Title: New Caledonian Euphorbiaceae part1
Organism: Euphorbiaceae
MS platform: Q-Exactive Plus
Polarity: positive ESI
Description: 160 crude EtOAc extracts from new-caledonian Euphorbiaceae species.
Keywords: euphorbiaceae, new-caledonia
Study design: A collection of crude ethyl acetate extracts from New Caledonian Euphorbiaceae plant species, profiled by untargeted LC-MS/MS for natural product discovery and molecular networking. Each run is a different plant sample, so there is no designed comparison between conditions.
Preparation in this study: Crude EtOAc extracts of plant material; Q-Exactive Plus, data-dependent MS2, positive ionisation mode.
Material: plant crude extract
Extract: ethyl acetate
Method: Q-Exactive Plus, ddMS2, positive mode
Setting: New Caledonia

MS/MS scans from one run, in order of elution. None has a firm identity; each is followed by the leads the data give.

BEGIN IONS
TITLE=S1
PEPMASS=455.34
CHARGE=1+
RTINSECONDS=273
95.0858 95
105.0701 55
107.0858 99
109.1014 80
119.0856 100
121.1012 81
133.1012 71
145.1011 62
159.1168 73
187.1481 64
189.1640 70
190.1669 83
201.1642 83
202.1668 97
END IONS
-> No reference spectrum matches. No formula scored well. Small ions: 159.1168 C12H15+, 145.1011 C11H13+, 133.1012 C10H13+, 119.0856 C9H11+, 109.1014 C8H13+, 107.0858 C8H11+, 105.0701 C8H9+, 95.0858 C7H11+.

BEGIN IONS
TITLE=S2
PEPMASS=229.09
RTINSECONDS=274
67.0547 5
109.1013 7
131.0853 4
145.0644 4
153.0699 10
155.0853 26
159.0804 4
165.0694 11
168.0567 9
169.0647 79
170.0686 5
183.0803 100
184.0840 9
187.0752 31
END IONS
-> Likely calcium adduct ion: CaC13H17O+.

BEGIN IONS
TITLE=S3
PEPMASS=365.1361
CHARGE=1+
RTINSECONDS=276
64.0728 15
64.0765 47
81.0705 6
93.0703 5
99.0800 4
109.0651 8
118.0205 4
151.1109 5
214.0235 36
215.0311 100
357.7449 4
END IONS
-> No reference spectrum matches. No formula scored well. Small ions: 109.0651 C7H9O+, 93.0703 C7H9+, 81.0705 C6H9+.

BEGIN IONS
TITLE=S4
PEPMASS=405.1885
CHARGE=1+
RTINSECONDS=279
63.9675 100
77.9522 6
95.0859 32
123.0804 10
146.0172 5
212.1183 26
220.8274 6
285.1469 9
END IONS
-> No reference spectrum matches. No formula scored well. Small ions: 123.0804 C8H11O+, 95.0859 C7H11+.

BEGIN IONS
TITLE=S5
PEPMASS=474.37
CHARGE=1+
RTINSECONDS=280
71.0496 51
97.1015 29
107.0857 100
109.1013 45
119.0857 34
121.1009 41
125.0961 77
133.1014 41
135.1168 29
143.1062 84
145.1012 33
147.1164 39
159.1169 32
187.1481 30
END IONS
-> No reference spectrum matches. No formula scored well. Small ions: 159.1169 C12H15+, 145.1012 C11H13+, 133.1014 C10H13+, 125.0961 C8H13O+, 119.0857 C9H11+, 109.1013 C8H13+, 107.0857 C8H11+, 71.0496 C4H7O+.

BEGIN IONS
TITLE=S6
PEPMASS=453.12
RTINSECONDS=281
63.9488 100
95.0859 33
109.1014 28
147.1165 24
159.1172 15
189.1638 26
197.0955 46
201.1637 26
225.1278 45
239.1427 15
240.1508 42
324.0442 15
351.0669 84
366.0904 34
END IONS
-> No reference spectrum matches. No formula scored well. Small ions: 159.1172 C12H15+, 147.1165 C11H15+, 109.1014 C8H13+, 95.0859 C7H11+.

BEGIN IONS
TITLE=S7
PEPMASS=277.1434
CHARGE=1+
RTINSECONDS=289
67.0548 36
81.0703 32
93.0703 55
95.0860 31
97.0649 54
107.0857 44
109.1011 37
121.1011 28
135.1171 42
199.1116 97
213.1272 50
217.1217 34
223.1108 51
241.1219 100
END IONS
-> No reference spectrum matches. No formula scored well. Small ions: 135.1171 C10H15+, 109.1011 C8H13+, 107.0857 C8H11+, 97.0649 C6H9O+, 95.0860 C7H11+, 93.0703 C7H9+, 81.0703 C6H9+, 67.0548 C5H7+.

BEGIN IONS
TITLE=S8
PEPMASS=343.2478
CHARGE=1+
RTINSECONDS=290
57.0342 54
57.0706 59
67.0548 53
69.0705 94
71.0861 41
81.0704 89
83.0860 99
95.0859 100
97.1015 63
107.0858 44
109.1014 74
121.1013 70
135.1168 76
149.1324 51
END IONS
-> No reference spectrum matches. No formula scored well. Small ions: 135.1168 C10H15+, 109.1014 C8H13+, 97.1015 C7H13+, 95.0859 C7H11+, 83.0860 C6H11+, 81.0704 C6H9+, 69.0705 C5H9+, 67.0548 C5H7+.

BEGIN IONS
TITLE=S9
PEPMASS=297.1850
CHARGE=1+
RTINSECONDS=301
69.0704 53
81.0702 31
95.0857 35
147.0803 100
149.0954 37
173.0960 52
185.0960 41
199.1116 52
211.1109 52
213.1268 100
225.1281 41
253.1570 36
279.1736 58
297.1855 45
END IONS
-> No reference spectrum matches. No formula scored well. Small ions: 147.0803 C10H11O+, 95.0857 C7H11+, 81.0702 C6H9+, 69.0704 C5H9+.

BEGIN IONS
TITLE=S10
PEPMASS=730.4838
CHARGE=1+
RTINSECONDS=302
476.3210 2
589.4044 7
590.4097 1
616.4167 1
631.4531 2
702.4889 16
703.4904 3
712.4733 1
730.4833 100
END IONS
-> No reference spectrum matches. No formula scored well.

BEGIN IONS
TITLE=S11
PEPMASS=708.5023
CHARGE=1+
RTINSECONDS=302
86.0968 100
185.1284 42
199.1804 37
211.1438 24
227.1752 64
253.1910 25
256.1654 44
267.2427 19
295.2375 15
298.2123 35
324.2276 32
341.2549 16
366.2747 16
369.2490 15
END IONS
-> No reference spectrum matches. No formula scored well. Small ions: 86.0968 C5H12N+. Often a marker: 86.0968 (leucine or isoleucine immonium); isomers are possible.

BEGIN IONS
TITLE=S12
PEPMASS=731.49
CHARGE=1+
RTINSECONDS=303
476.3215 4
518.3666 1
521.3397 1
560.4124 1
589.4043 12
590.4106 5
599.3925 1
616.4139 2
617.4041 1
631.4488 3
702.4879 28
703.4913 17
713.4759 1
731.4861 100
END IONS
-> Ion C36H65N7NaO7+, likely [M+Na]+ of C36H65N7O7; structure open. The selected precursor is its M+1 isotope peak.

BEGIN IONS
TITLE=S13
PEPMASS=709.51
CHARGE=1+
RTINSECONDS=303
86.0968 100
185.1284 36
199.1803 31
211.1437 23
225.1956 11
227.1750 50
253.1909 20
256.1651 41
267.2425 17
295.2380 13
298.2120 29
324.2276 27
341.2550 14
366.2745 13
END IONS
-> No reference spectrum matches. No formula scored well. Small ions: 86.0968 C5H12N+. Often a marker: 86.0968 (leucine or isoleucine immonium); isomers are possible.

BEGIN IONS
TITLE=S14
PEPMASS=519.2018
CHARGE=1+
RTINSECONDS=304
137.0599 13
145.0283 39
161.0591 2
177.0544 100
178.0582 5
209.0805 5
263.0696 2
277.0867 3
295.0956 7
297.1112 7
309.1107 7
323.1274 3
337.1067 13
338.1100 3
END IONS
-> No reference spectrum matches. No formula scored well.

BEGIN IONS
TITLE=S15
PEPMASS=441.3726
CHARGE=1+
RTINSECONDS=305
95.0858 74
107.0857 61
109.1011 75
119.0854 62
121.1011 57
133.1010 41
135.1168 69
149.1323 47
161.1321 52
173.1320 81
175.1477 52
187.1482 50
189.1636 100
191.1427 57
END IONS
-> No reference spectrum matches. No formula scored well. Small ions: 149.1323 C11H17+, 135.1168 C10H15+, 133.1010 C10H13+, 119.0854 C9H11+, 109.1011 C8H13+, 107.0857 C8H11+, 95.0858 C7H11+.

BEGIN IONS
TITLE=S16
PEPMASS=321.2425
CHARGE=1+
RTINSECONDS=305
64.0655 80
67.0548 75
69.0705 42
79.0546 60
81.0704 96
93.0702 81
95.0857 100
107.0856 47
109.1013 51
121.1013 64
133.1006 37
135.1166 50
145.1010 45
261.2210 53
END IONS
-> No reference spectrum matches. No formula scored well. Small ions: 135.1166 C10H15+, 109.1013 C8H13+, 107.0856 C8H11+, 95.0857 C7H11+, 93.0702 C7H9+, 81.0704 C6H9+, 79.0546 C6H7+, 67.0548 C5H7+.

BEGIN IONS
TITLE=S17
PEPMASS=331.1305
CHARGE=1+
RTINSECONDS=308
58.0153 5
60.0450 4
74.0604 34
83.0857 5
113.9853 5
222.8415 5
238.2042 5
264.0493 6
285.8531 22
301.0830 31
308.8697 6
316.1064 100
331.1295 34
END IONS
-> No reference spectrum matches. No formula scored well. Small ions: 83.0857 C6H11+, 74.0604 C3H8NO+.

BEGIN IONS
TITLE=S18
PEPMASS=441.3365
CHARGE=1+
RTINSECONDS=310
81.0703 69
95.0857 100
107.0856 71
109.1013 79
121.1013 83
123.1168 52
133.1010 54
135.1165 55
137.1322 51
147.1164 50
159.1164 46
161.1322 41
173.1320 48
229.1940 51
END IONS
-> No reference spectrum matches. No formula scored well. Small ions: 137.1322 C10H17+, 135.1165 C10H15+, 133.1010 C10H13+, 123.1168 C9H15+, 109.1013 C8H13+, 107.0856 C8H11+, 95.0857 C7H11+, 81.0703 C6H9+.

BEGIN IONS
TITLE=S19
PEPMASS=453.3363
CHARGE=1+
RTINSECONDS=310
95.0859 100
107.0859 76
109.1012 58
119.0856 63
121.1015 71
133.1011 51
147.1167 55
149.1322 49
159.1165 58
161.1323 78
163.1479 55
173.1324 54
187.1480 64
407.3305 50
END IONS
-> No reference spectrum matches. No formula scored well. Small ions: 163.1479 C12H19+, 161.1323 C12H17+, 159.1165 C12H15+, 147.1167 C11H15+, 119.0856 C9H11+, 109.1012 C8H13+, 107.0859 C8H11+, 95.0859 C7H11+.

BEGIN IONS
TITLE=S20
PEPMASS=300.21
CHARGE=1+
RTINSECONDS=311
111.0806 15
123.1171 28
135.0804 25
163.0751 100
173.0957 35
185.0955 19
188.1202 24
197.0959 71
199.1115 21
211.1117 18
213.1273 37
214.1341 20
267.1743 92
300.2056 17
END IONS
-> Likely calcium adduct ion: CaC14H32N2O2+.

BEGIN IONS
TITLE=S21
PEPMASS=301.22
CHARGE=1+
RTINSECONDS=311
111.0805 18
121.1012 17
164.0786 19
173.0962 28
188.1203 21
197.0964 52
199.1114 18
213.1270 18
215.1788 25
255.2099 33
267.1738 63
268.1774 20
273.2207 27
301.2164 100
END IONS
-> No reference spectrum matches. No formula scored well. Small ions: 111.0805 C7H11O+.

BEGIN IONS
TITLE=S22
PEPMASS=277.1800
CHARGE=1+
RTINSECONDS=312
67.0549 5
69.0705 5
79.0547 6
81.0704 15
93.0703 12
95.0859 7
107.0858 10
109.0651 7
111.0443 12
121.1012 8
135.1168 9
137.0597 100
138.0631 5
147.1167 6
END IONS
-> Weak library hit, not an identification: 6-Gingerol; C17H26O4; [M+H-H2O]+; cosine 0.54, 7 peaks. No formula scored well. Small ions: 135.1168 C10H15+, 111.0443 C6H7O2+, 109.0651 C7H9O+, 107.0858 C8H11+, 95.0859 C7H11+, 93.0703 C7H9+, 81.0704 C6H9+, 79.0547 C6H7+.

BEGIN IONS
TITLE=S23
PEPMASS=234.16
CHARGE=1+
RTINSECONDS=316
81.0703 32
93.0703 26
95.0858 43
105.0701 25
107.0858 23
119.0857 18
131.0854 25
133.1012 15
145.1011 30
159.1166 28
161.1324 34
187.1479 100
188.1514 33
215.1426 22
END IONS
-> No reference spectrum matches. No formula scored well. Small ions: 161.1324 C12H17+, 159.1166 C12H15+, 145.1011 C11H13+, 131.0854 C10H11+, 105.0701 C8H9+, 95.0858 C7H11+, 93.0703 C7H9+, 81.0703 C6H9+.

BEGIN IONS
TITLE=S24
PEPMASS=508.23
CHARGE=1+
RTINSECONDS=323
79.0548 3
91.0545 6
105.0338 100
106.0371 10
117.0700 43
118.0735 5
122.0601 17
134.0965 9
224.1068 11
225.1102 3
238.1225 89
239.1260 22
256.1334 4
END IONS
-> Likely Asperphenamate, O=C(NC(COC(=O)C(Cc1ccccc1)NC(=O)c1ccccc1)Cc1ccccc1)c1ccccc1 (C32H30N2O4, [M+H]+). The selected precursor is its M+1 isotope peak.

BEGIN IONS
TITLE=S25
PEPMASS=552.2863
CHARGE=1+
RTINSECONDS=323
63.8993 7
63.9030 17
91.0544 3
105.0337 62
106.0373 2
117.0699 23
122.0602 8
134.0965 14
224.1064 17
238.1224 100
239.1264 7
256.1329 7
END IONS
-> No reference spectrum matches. No formula scored well. Small ions: 134.0965 C9H12N+, 122.0602 C7H8NO+, 117.0699 C9H9+.

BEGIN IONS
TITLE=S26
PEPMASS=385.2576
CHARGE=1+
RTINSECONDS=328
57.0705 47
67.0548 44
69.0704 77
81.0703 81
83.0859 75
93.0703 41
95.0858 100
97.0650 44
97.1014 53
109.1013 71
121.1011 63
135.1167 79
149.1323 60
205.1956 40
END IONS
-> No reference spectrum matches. No formula scored well. Small ions: 149.1323 C11H17+, 135.1167 C10H15+, 109.1013 C8H13+, 97.1014 C7H13+, 95.0858 C7H11+, 83.0859 C6H11+, 81.0703 C6H9+, 69.0704 C5H9+.

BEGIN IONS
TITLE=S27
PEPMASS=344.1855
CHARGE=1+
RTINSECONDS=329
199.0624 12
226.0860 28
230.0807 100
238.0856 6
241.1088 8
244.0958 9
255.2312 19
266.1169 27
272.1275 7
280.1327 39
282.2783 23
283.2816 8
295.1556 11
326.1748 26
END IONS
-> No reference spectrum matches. No formula scored well.

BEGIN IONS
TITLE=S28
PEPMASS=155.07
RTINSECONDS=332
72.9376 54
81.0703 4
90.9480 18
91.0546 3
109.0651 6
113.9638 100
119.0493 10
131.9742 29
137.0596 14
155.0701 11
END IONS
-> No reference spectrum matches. No formula scored well. Small ions: 109.0651 C7H9O+.

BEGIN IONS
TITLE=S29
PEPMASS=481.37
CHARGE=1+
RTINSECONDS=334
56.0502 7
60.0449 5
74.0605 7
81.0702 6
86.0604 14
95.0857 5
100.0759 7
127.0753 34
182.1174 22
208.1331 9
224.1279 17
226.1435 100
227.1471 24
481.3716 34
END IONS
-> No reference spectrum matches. No formula scored well. Small ions: 127.0753 C7H11O2+, 100.0759 C5H10NO+, 86.0604 C4H8NO+, 81.0702 C6H9+, 74.0605 C3H8NO+.
